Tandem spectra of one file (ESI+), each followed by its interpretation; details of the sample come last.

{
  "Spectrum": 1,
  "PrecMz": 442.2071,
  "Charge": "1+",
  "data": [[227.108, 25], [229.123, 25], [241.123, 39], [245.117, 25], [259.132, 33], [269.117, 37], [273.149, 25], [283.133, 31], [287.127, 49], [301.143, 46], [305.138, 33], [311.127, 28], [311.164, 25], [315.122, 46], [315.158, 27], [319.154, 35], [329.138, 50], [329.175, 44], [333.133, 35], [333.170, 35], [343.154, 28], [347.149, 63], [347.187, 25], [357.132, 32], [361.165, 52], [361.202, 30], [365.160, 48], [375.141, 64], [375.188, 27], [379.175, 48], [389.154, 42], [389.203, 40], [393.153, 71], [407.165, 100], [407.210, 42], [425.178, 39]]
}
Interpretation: Composition C21H32NO9+; not identified further. Confidence 1.00. It comes off at 6.9 min.

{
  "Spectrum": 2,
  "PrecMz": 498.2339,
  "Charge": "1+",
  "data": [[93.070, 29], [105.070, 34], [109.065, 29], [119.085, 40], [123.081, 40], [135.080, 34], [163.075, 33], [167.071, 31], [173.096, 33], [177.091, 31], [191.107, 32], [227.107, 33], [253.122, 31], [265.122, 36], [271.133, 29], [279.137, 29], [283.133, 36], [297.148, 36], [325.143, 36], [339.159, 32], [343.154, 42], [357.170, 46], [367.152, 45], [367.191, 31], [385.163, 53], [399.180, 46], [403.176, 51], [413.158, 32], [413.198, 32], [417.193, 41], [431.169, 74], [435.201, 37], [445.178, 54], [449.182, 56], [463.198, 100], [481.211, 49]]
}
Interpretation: Mass differences fit H2O + NH3 to 463.198. C24H36NO10+; most likely C24H32O10 as [M+NH4]+. No structure assigned. Confidence 0.87. It comes off at 7.0 min.

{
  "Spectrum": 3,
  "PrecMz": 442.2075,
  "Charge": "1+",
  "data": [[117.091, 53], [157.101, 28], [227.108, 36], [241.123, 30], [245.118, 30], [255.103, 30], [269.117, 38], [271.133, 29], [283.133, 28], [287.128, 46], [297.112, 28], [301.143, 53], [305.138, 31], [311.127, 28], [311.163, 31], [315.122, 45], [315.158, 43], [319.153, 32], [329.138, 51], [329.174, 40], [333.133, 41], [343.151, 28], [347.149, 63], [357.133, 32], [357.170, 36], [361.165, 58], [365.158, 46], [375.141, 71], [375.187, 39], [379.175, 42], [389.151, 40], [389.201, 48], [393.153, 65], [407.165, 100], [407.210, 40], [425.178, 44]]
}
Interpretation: Composition C21H32NO9+; not identified further. Confidence 1.00. It comes off at 7.0 min.

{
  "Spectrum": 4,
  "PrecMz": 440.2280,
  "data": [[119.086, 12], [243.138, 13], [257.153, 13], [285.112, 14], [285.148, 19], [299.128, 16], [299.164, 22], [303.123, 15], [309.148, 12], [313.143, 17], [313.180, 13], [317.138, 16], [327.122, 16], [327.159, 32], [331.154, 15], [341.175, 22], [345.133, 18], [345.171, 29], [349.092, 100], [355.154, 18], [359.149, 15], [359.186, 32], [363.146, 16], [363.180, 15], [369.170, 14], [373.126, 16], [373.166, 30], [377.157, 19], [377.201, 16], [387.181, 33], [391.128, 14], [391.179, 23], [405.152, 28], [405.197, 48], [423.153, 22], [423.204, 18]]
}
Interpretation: C22H34NO8+; most likely C22H30O8 as [M+NH4]+. No structure assigned. Confidence 0.97. It comes off at 7.1 min.

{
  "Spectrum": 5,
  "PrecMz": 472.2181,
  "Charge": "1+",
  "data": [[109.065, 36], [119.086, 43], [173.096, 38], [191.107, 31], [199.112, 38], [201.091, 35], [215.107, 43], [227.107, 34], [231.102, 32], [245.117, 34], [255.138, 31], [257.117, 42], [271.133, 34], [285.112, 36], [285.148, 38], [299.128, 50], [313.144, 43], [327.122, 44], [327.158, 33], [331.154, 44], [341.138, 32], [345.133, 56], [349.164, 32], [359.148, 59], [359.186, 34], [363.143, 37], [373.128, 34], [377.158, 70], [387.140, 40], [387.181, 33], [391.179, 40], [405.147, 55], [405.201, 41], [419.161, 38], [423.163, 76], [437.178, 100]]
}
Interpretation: Composition C22H34NO10+; not identified further. Confidence 1.00. It comes off at 7.1 min.

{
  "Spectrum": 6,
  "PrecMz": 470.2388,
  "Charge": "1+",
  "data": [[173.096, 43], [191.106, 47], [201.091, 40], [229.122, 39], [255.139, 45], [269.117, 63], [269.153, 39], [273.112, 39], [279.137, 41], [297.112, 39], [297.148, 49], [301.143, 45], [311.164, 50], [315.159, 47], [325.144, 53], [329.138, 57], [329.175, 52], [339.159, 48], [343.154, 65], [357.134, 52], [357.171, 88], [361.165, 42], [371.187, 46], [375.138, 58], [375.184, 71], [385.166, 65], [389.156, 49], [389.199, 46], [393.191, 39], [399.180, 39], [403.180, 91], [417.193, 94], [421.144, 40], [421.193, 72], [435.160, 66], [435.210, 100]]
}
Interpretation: C23H36NO9+; most likely C23H32O9 as [M+NH4]+. No structure assigned. It comes off at 7.1 min.

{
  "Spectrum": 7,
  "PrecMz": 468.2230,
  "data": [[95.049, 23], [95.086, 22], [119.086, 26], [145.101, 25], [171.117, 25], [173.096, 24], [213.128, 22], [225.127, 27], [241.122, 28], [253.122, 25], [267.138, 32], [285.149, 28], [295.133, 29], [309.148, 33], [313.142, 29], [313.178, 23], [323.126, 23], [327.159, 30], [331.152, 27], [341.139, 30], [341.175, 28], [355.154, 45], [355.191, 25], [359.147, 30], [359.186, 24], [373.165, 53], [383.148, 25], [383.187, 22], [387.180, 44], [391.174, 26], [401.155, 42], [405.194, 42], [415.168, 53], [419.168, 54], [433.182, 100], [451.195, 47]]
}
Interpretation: Mass differences fit NH3 to 451.195. Assigned ions: 451.195 C23H31O9+, 419.168 C22H27O8+, 373.165 C21H25O6+, 355.154 C21H23O5+. C23H34NO9+; most likely C23H30O9 as [M+NH4]+. No structure assigned. Confidence 0.95. It comes off at 7.1 min.

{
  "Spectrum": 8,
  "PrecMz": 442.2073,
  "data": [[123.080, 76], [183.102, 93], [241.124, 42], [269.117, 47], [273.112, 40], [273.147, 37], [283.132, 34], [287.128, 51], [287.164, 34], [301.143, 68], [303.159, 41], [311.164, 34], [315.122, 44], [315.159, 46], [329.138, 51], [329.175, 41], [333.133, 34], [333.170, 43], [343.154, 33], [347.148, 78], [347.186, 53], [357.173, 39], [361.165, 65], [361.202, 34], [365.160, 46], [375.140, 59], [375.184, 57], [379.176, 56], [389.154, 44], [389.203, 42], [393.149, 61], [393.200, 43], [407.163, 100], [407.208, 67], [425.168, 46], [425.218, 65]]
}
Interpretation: C21H32NO9+; most likely C21H28O9 as [M+NH4]+. No structure assigned. Confidence 0.94. It comes off at 7.1 min.

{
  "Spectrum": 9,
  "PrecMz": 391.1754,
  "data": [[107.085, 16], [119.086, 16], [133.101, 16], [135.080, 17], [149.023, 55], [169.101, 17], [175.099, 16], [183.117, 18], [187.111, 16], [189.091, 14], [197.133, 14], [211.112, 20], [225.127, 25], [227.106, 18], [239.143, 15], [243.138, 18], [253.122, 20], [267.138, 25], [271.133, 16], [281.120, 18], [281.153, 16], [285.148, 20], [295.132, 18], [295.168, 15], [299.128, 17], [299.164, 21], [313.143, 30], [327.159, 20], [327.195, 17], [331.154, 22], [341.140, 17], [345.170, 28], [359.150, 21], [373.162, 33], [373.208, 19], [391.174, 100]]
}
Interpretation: Mass differences fit CH4O to 359.150, CH2O2 to 345.170, C2H4O2 to 331.154, CH2O2 + H2O to 327.159. C21H27O7+; most likely C21H26O7 as [M+H]+. No structure assigned. Confidence 0.75. It comes off at 7.2 min.

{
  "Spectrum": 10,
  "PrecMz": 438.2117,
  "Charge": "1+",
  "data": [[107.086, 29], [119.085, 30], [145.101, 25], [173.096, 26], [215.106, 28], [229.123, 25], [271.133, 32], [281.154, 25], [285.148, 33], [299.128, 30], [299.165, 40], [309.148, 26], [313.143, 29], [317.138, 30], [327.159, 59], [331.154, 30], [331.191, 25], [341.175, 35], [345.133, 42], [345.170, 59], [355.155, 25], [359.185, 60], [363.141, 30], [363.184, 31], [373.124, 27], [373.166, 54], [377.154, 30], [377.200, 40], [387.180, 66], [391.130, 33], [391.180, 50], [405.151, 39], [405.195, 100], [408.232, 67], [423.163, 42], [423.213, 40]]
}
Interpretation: Assigned ions: 359.185 C21H27O5+, 345.170 C20H25O5+, 327.159 C20H23O4+. Best ion formula, uncertain: C22H32NO8+. Confidence 0.75. It comes off at 7.2 min.

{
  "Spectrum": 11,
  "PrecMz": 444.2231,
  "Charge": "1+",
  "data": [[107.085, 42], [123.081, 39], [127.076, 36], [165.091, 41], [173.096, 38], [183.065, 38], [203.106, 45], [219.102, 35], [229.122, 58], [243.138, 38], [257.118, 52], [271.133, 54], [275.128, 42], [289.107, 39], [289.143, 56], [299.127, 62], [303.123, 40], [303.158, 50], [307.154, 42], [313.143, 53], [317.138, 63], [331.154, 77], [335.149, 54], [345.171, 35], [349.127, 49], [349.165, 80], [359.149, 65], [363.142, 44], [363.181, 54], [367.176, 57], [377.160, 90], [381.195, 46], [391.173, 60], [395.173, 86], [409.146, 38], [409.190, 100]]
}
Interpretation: Fragments: 377.160 C20H25O7+, 359.149 C20H23O6+, 349.165 C19H25O6+, 331.154 C19H23O5+. C21H34NO9+; most likely C21H30O9 as [M+NH4]+. No structure assigned. Confidence 0.93. It comes off at 7.2 min.

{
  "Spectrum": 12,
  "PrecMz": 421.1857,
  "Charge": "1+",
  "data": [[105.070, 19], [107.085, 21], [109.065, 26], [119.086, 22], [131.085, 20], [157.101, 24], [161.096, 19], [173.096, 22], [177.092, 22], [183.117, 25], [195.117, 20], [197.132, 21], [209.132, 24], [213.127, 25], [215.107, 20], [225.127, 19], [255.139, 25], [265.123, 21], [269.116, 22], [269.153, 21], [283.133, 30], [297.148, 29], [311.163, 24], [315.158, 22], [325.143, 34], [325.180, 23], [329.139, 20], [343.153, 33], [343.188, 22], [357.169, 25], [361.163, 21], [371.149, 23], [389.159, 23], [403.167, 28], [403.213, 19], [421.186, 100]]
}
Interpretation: Mass differences fit CH4O to 389.159, C2H4O2 to 361.163, CH2O2 + H2O to 357.169. Main product ions: 343.153 C20H23O5+, 325.143 C20H21O4+, 297.148 C19H21O3+, 283.133 C18H19O3+. C22H29O8+; most likely C22H28O8 as [M+H]+. No structure assigned. Confidence 0.85. It comes off at 7.2 min.

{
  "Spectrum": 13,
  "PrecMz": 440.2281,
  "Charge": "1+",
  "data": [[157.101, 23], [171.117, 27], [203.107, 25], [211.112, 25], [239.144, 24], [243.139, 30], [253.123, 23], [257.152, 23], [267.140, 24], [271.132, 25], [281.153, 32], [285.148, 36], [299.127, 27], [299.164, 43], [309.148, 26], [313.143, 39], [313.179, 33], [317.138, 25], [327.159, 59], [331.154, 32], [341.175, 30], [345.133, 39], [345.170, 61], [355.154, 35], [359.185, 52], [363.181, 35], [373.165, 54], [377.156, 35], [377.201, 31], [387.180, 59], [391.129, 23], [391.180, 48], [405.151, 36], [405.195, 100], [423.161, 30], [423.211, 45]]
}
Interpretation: Main product ions: 387.180 C22H27O6+, 345.170 C20H25O5+, 327.159 C20H23O4+. C22H34NO8+; most likely C22H30O8 as [M+NH4]+. No structure assigned. Confidence 0.94. It comes off at 7.3 min.

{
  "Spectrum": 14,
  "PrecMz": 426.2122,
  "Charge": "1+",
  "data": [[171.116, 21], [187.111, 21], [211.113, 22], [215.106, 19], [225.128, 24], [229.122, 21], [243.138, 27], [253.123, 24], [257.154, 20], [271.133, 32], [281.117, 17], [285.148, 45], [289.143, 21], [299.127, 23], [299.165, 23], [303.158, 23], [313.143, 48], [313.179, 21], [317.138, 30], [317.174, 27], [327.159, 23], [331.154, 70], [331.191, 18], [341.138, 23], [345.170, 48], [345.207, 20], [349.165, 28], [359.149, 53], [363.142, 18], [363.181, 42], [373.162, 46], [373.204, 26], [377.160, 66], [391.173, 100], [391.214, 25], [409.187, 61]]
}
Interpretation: C21H32NO8+; most likely C21H28O8 as [M+NH4]+. No structure assigned. Confidence 0.95. It comes off at 7.3 min.

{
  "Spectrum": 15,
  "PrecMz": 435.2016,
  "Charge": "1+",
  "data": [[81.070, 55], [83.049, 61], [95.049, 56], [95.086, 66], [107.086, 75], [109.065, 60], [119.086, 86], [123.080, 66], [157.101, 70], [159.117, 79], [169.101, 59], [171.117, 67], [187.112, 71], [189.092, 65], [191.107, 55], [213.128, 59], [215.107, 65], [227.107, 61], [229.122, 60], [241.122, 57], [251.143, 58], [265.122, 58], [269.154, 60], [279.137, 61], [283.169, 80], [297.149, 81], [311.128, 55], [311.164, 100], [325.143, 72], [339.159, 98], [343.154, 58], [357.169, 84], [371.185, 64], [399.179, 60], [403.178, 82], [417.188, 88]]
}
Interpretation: Mass differences fit 2 H2O to 399.179, CH2O2 + H2O to 371.185. C23H31O8+; most likely C23H30O8 as [M+H]+. No structure assigned. Confidence 0.83. It comes off at 7.3 min.

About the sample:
Source given for the study: environmental samples
Instrument: Q Exactive
Study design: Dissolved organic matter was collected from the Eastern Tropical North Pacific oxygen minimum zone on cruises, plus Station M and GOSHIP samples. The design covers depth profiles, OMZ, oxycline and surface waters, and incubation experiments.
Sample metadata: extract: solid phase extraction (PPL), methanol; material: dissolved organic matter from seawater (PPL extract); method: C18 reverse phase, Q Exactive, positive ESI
Dataset: Lab ETNP 2017 and 2018
